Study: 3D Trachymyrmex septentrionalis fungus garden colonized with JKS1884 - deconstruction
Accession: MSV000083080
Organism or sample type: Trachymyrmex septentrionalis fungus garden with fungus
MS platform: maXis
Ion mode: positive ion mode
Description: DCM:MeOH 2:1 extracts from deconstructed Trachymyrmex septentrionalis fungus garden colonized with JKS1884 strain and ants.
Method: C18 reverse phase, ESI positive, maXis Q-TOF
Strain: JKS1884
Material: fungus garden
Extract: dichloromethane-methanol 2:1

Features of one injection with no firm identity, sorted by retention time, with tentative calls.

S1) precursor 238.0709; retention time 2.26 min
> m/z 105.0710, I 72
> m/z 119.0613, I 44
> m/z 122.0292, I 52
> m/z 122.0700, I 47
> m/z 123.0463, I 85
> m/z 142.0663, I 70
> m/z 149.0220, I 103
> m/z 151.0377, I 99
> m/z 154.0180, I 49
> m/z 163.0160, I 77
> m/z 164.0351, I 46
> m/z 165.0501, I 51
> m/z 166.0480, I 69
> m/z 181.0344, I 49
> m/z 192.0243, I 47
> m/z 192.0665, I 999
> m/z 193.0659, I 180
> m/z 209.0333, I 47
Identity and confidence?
Ion formula C11H12NO5+; adduct and structure open. This scan alone may not settle the call.

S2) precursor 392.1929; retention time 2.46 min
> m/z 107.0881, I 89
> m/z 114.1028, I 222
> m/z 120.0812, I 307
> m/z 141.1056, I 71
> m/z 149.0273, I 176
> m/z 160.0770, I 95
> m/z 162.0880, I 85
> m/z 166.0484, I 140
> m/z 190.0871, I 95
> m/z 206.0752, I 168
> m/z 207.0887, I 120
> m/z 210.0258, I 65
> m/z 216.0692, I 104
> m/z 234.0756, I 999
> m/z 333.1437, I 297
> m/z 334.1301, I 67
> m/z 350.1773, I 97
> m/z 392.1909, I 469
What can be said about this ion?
Ion C18H26N5O5+, likely [M+H]+ of C18H25N5O5; structure open. Estimated probability 0.75.
Chance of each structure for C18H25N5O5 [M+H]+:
  43% Estatin A, N=C(N)NCCCCNC(=O)C(Cc1ccccc1)NC(=O)C1OC1C(=O)O
  11% NCCCCN=C(N)NC(=O)C(Cc1ccccc1)NC(=O)C1OC1C(=O)O
  46% not listed

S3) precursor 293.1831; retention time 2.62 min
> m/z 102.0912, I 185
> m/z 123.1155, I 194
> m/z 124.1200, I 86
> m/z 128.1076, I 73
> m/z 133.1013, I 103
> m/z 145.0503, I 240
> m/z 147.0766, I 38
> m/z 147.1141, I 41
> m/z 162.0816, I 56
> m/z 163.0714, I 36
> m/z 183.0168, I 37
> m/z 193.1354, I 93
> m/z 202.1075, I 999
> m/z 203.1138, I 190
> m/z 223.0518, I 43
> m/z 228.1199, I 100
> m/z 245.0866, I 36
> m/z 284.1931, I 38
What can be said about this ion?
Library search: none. No formula scored well. Low-mass fragments fit 123.1155 C9H15+, 102.0912 C5H12NO+.

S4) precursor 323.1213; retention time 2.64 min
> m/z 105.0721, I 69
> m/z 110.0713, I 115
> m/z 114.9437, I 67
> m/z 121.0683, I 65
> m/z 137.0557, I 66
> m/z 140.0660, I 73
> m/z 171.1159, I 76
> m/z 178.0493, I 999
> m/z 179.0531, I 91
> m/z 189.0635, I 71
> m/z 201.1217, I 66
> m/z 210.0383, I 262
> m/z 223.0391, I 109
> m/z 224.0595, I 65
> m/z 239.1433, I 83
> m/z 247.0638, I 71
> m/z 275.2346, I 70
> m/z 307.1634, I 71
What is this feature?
Ion formula probably C15H19N2O6+. This scan alone may not settle the call. Estimated probability 0.63.

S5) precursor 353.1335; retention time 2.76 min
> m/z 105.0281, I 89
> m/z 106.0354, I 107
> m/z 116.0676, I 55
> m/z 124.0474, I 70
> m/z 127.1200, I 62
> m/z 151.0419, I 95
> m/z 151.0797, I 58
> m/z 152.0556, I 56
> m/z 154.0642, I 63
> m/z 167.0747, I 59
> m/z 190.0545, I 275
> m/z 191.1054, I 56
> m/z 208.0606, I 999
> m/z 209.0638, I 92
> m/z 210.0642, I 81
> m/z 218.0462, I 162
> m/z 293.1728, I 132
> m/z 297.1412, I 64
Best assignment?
Ion formula probably C16H21N2O7+. Estimated probability 0.59.

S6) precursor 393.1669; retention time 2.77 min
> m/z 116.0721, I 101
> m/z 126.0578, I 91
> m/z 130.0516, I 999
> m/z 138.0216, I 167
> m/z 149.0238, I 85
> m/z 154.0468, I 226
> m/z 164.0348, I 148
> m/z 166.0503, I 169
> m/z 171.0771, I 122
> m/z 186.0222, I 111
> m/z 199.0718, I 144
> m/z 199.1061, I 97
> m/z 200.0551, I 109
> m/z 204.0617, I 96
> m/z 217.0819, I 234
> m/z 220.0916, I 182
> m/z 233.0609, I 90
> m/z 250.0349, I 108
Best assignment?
Ion C16H29N2O7S+, likely [M+H]+ of C16H28N2O7S; structure open. Estimated probability 0.82.

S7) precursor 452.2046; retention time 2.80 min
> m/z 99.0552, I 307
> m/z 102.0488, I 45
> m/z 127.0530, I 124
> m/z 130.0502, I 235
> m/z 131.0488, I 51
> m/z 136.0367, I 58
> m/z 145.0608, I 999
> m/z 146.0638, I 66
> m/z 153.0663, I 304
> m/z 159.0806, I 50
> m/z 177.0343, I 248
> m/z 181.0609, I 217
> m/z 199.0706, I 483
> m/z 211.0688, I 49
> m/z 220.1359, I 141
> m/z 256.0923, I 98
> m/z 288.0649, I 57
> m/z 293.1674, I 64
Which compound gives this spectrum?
Ion C18H34N3O8S+, likely [M+H]+ of C18H33N3O8S; structure open. Class: Carboxylic acids and derivatives. Estimated probability 0.79.
Chance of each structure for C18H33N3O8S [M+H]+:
  16% CCCCCCCCS(=O)(=O)CC(NC(=O)CCC(N)C(=O)O)C(=O)NCC(=O)O (in silico)
  84% not listed

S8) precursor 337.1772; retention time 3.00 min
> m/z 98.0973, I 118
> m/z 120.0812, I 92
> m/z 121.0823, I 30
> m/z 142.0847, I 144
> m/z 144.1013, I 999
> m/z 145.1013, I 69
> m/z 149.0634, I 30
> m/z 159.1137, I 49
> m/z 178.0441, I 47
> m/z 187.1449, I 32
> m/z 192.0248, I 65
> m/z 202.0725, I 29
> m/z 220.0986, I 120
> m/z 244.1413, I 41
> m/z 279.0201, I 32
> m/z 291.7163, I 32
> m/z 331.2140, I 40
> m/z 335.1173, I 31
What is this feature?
Ion formula probably C17H25N2O5+. This scan alone may not settle the call. Estimated probability 0.80.

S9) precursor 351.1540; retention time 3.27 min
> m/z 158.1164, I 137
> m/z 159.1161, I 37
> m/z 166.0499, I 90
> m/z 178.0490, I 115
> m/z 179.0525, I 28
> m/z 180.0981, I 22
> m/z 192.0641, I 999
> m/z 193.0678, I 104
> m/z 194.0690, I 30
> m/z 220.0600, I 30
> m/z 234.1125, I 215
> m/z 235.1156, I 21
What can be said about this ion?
Ion C17H23N2O6+, likely [M+H]+ of C17H22N2O6; structure open. Class: Carboxylic acids and derivatives. Estimated probability 0.75.
Chance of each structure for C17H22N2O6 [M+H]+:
  15% CC(C)CC(C(=O)NC(C)C(=O)O)N1Cc2c(O)cc(O)cc2C1=O (in silico)
  85% not listed

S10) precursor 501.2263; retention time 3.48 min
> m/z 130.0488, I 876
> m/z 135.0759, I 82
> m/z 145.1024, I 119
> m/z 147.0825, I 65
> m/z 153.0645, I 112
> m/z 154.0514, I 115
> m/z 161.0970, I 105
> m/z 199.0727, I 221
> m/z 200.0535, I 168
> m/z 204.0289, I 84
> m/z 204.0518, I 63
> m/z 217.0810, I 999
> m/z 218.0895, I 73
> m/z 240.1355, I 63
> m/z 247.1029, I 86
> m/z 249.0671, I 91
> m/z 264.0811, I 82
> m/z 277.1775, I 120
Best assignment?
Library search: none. No formula scored well. Low-mass fragments fit 130.0488 C5H8NO3+.

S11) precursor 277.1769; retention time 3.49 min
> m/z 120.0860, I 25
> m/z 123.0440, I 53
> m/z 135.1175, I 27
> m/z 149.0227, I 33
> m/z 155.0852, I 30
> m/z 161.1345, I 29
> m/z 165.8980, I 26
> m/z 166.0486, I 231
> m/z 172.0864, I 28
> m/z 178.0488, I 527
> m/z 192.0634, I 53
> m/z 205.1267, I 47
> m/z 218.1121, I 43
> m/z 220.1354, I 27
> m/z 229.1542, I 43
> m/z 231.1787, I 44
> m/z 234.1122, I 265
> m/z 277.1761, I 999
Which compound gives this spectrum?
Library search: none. No formula scored well.

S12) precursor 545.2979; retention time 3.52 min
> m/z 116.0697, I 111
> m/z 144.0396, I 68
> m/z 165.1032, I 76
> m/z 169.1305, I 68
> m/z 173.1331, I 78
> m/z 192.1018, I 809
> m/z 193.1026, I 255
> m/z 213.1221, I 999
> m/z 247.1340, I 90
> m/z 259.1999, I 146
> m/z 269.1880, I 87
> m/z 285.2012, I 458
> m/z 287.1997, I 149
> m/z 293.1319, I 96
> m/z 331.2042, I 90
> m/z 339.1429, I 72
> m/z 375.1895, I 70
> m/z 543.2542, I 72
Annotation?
Ion C28H41N4O7+, likely [M+H]+ of C28H40N4O7; structure open. This scan alone may not settle the call. Estimated probability 0.86.

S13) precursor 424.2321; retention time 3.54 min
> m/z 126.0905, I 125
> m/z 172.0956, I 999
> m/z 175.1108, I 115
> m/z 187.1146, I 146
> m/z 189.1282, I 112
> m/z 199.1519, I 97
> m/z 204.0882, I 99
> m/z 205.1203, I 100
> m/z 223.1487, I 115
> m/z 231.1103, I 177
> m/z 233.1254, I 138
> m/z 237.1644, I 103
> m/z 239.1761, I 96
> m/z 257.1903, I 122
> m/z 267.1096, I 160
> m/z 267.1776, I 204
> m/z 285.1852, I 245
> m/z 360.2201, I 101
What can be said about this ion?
Ion formula probably C22H34NO7+. Estimated probability 0.85.

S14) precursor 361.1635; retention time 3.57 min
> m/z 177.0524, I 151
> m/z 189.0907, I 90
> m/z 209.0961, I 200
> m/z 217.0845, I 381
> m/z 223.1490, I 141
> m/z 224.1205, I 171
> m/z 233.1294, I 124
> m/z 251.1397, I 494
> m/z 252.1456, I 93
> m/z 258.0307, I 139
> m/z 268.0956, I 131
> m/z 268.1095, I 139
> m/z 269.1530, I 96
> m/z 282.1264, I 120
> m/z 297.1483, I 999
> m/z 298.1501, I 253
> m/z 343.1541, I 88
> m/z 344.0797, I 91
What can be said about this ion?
Ion formula C20H25O6+; adduct and structure open. This scan alone may not settle the call.

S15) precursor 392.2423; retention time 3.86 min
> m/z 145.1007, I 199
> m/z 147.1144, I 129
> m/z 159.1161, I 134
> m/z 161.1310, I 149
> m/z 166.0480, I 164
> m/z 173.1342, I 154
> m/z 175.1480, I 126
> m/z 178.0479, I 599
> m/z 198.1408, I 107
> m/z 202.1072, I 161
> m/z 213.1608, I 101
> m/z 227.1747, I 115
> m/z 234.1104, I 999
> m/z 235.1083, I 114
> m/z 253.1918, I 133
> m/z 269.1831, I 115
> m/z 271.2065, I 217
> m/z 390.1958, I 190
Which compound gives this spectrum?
Ion formula C22H34NO5+; adduct and structure open.

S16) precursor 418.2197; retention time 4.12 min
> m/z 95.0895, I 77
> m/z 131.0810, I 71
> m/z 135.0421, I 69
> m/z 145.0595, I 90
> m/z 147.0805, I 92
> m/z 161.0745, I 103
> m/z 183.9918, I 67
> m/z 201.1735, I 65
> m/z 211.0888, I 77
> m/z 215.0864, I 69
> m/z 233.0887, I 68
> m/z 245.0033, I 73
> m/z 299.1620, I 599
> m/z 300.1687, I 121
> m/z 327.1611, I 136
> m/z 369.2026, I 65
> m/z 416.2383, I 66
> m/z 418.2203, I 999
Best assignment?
Ion formula probably C21H33NNaO6+. Another ion of the same compound would help confirm this.

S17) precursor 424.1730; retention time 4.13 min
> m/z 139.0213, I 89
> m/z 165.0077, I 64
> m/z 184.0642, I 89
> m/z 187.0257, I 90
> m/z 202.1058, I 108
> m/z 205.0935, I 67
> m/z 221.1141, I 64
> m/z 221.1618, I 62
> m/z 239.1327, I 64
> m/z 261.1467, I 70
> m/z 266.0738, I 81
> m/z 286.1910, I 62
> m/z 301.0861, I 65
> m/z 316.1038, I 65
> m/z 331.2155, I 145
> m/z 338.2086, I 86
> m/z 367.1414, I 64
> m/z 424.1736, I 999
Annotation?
Ion formula probably C22H27NNaO6+. Another ion of the same compound would help confirm this.

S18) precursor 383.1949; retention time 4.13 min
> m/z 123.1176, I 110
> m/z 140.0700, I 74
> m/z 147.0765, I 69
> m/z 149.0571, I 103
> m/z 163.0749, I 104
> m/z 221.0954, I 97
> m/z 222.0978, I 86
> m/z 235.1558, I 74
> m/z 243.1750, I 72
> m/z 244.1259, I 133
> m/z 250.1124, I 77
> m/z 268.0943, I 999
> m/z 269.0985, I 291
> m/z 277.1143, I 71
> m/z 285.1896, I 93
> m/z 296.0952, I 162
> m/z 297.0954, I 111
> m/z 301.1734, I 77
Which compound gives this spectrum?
Ion formula probably C22H27N2O4+. This scan alone may not settle the call.

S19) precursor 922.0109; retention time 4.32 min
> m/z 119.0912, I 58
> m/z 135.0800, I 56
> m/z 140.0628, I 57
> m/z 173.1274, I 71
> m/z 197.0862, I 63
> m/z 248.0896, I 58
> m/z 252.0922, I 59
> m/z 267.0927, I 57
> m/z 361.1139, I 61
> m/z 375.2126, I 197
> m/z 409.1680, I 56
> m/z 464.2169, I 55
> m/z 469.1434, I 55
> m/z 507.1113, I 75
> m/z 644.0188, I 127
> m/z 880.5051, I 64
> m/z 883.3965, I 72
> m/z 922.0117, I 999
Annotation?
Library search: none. No formula scored well.

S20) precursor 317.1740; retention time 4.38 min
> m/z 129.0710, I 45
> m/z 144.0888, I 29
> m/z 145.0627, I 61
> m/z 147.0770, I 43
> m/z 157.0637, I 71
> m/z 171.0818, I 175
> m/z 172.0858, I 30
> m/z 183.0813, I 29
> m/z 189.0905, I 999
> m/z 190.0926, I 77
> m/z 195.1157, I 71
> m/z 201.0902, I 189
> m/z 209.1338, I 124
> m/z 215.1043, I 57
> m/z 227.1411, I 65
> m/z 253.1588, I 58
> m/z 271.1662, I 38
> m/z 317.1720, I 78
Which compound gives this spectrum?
Ion formula C19H25O4+; adduct and structure open. This scan alone may not settle the call. Estimated probability 0.98.

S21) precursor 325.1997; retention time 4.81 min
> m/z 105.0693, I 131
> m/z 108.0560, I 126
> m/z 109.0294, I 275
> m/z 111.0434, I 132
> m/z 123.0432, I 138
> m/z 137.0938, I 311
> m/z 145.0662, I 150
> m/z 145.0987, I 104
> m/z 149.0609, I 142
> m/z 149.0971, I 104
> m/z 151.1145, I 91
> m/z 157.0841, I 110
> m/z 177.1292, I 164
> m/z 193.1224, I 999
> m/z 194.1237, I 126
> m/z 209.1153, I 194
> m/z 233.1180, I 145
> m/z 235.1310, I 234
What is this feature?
Ion C18H29O5+, likely [M+H]+ of C18H28O5; structure open.

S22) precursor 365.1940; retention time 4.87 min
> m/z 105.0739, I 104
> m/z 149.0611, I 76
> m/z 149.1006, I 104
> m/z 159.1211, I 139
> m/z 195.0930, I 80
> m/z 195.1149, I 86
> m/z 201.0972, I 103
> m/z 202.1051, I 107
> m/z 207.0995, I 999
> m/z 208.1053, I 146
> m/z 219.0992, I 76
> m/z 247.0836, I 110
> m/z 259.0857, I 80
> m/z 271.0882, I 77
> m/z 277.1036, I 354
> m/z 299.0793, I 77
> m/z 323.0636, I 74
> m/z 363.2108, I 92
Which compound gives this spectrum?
Ion formula probably C18H30NaO6+. This scan alone may not settle the call. Estimated probability 0.78.

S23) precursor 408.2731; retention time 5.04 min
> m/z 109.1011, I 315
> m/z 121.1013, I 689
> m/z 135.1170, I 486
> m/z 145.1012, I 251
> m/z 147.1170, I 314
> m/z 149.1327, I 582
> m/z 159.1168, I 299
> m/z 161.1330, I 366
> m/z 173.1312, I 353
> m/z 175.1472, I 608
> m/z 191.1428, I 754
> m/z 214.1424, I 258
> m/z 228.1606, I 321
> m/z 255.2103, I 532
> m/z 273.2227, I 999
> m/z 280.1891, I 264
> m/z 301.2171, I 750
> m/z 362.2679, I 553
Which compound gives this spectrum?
Ion C23H38NO5+, likely [M+H]+ of C23H37NO5; structure open. Estimated probability 0.97.
Chance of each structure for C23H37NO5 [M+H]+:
  9% C=C1CCC2C(C)(C(=O)O)CCCC2(C)C1CCC(C)CC(=O)NC(C)C(=O)O (in silico)
  3% C=C1CCC2C(C)(C(=O)NC(C)C(=O)O)CCCC2(C)C1CCC(C)CC(=O)O (in silico)
  88% not listed

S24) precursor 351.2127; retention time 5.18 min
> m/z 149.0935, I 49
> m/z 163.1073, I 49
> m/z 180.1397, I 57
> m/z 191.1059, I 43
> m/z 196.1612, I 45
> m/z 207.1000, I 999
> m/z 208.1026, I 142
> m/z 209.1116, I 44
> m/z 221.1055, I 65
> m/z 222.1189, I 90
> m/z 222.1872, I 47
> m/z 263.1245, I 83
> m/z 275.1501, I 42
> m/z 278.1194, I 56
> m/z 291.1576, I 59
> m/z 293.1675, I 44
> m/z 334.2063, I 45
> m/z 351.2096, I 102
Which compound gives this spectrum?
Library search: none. Tentative formulas, best first: C15H31N2O7+ (score 0.16, explains 34%).

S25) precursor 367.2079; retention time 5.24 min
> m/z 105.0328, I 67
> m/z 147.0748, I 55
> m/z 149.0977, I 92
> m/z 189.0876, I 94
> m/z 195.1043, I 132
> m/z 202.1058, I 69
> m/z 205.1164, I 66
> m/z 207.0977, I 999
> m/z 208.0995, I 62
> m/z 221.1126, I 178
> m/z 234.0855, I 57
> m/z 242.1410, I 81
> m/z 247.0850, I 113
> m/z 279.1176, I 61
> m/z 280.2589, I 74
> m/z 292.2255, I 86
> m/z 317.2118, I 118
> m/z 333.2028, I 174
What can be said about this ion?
Ion formula probably C18H32NaO6+. This scan alone may not settle the call. Estimated probability 0.79.
